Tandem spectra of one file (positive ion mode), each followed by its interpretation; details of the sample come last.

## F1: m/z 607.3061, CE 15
124.972 (339) (CHO7+); 197.863 (410); 431.268 (953) (C22H39O8+); 431.282 (755) (C26H39O5+); 433.259 (305); 435.234 (452) (C22H36NaO7+); 468.239 (999); 469.249 (389); 566.212 (891); 607.307 (920) (precursor)
-> [M+Na]+ of C30H48O11; probably Cholic acid glucuronide, CC(CCC(=O)O)C1CCC2C3C(O)CC4CC(OC5OC(C(=O)O)C(O)C(O)C5O)CCC4(C)C3CC(O)C12C or a near isomer. Likely class: Steroids and steroid derivatives. A better scan would help confirm this. Confidence 0.78. Observed at 6.7 min.
Chance of each structure for C30H48O11 [M+Na]+: choloyl-24-O-(beta-glucuronate), CC(CCC(=O)OC1OC(C(=O)O)C(O)C(O)C1O)C1CCC2C3C(O)CC4CC(O)CCC4(C)C3CC(O)C12C: 0.06; Cholic acid glucuronide, CC(CCC(=O)O)C1CCC2C3C(O)CC4CC(OC5OC(C(=O)O)C(O)C(O)C5O)CCC4(C)C3CC(O)C12C: 0.04; something else: 0.90

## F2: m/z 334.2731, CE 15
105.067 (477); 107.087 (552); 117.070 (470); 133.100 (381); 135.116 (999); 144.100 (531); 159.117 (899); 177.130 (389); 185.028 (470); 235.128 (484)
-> Best ion formula, uncertain: C21H36NO2+. Much of the strong signal is not assigned to this ion. Observed at 6.7 min.

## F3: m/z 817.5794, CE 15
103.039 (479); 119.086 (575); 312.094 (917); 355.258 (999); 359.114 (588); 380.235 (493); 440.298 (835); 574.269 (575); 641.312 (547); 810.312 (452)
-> Best ion formula, uncertain: C48H81O10+. A better scan would help confirm this. Much of the strong signal is not assigned to this ion. Observed at 6.8 min.

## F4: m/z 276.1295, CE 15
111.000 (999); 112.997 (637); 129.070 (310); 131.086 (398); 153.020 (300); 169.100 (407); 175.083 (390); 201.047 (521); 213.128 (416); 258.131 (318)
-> Unknown. Observed at 6.9 min.

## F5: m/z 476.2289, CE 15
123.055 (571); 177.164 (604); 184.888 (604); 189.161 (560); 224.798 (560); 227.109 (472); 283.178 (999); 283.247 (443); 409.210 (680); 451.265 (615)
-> Unassigned. Observed at 7.0 min.

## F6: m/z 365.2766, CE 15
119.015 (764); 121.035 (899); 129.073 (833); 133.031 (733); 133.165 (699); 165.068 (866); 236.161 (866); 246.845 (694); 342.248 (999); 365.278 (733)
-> Best ion formula, uncertain: C19H38N2NaO3+. Much of the strong signal is not assigned to this ion. Observed at 7.4 min.

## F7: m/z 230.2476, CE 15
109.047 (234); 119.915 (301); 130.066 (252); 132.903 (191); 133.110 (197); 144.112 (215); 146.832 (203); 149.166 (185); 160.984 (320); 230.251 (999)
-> Best ion formula, uncertain: C14H32NO+. Much of the strong signal is not assigned to this ion. Observed at 7.4 min.

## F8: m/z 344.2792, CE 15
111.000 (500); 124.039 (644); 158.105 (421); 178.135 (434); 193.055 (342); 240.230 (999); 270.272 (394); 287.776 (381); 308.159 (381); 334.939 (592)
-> Best ion formula, uncertain: C19H38NO4+. Much of the strong signal is not assigned to this ion. Observed at 7.4 min.

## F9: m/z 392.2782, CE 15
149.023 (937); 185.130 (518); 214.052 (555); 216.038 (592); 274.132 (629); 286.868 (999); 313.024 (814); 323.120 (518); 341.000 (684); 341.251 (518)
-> Best ion formula, uncertain: C23H38NO4+. A better scan would help confirm this. Much of the strong signal is not assigned to this ion. Observed at 7.5 min.

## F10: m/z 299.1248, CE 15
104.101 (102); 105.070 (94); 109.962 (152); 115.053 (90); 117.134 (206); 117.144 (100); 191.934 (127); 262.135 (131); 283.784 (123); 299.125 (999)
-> Best ion formula, uncertain: C16H20NaO4+. Another ion of the same compound would help confirm this. Observed at 7.5 min.

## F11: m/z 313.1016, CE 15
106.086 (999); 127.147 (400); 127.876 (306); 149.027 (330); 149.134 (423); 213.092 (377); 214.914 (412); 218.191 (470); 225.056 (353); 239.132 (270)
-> By mass alone: 127.147 C9H19+, 106.086 C4H12NO2+. Observed at 7.6 min.

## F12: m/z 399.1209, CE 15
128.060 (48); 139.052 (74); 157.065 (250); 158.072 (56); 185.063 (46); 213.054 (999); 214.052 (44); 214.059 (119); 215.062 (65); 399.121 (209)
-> Candidate ion formulas, none certain: C17H23N2O7S+, score 0.14. Observed at 7.7 min.

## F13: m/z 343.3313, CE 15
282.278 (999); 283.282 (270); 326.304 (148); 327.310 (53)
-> Candidate ion formulas, none certain: C20H43N2O2+, score 0.67. If right, neutral C20H42N2O2, [M+H]+. Under C20H43N2O2+: main product ions: 326.304 C20H40NO2+, 282.278 C18H36NO+. Mass differences fit NH3 to 326.304. Observed at 7.9 min.

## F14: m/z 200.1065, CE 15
115.053 (559) (C9H7+ (C4H7NO lost)); 159.103 (599); 173.084 (999)
-> Best ion formula, uncertain: C13H14NO+. Confidence 0.52. Observed at 7.9 min.

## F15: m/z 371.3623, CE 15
268.265 (49) (C17H34NO+); 282.278 (999) (C18H36NO+ (C4H11NO lost)); 283.283 (113); 284.286 (41)
-> Best ion formula, uncertain: C22H47N2O2+. Another ion of the same compound would help confirm this. Confidence 0.60. Observed at 7.9 min.

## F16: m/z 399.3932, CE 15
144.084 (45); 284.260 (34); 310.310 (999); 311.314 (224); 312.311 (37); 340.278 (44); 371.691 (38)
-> Candidate ion formulas, none certain: C24H51N2O2+, score 0.11. Observed at 8.3 min.

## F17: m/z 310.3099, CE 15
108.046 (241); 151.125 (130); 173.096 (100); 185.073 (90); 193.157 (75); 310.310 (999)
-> Best ion formula, uncertain: C20H40NO+. Observed at 8.3 min.

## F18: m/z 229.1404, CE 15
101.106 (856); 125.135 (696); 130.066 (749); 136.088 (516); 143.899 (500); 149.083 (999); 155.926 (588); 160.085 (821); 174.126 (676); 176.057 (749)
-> No annotation. Observed at 10.5 min.

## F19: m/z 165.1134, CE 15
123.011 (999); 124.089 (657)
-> Ion formula C8H13N4+; adduct and structure open. A better scan would help confirm this. Much of the strong signal is not assigned to this ion. The spectrum may be mixed. Observed at 11.8 min.

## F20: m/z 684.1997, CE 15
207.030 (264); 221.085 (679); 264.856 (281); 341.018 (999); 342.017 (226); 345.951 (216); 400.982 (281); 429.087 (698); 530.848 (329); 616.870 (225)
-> Reads as siloxane background ion. A better scan would help confirm this. Confidence 0.93. Observed at 12.6 min.

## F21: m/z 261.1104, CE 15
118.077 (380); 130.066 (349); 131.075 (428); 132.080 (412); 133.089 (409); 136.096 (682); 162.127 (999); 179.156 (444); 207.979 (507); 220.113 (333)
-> By mass alone: 136.096 C5H14NO3+, 130.066 C9H8N+. Often a marker: 130.066 (indole methylene); isomers are possible. The spectrum may be mixed. Observed at 12.7 min.

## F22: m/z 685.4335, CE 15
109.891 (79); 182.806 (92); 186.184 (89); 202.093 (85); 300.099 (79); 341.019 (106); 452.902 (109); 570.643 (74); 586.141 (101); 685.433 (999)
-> Ion formula C42H63NaO4P+; adduct and structure open. Another ion of the same compound would help confirm this. Observed at 12.9 min.

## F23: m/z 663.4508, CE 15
327.078 (277); 383.143 (412) (C22H24O4P+); 439.199 (704); 440.198 (183); 495.263 (999) (C30H40O4P+); 496.270 (176); 551.325 (446) (C34H48O4P+); 552.330 (464); 607.392 (223) (C38H56O4P+ (C4H8 lost)); 663.451 (236) (precursor)
-> Likely Tris(2,4-di-tert-butylphenyl)phosphate, CC(C)(C)c1ccc(OP(=O)(Oc2ccc(C(C)(C)C)cc2C(C)(C)C)Oc2ccc(C(C)(C)C)cc2C(C)(C)C)c(C(C)(C)C)c1 (C42H63O4P, [M+H]+). Likely class: Organic phosphoric acids and derivatives. Confidence 0.79. Observed at 12.9 min.
Chance of each structure for C42H63O4P [M+H]+: Tris(2,4-di-tert-butylphenyl)phosphate, CC(C)(C)c1ccc(OP(=O)(Oc2ccc(C(C)(C)C)cc2C(C)(C)C)Oc2ccc(C(C)(C)C)cc2C(C)(C)C)c(C(C)(C)C)c1: 0.79; something else: 0.21

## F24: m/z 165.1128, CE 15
106.067 (999) (C7H8N+ (CH5N3 lost)); 107.060 (847) (C6H7N2+ (C2H6N2 lost)); 111.092 (630) (C6H11N2+ (C2H2N2 lost)); 120.080 (407); 123.089 (478); 124.077 (391); 125.071 (478)
-> Best ion formula, uncertain: C8H13N4+. A better scan would help confirm this. Confidence 0.84. The spectrum may be mixed. Observed at 13.2 min.

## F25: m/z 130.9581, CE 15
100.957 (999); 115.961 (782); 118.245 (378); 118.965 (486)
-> Reads as inorganic or metal-containing ion. A better scan would help confirm this. Confidence 0.78. Observed at 13.4 min.

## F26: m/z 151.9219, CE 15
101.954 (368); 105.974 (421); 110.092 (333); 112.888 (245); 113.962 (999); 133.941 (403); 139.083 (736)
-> Reads as inorganic or metal-containing ion. A better scan would help confirm this. Confidence 0.78. Observed at 14.2 min.

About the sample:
MS platform: Waters SYNAPT G2-S
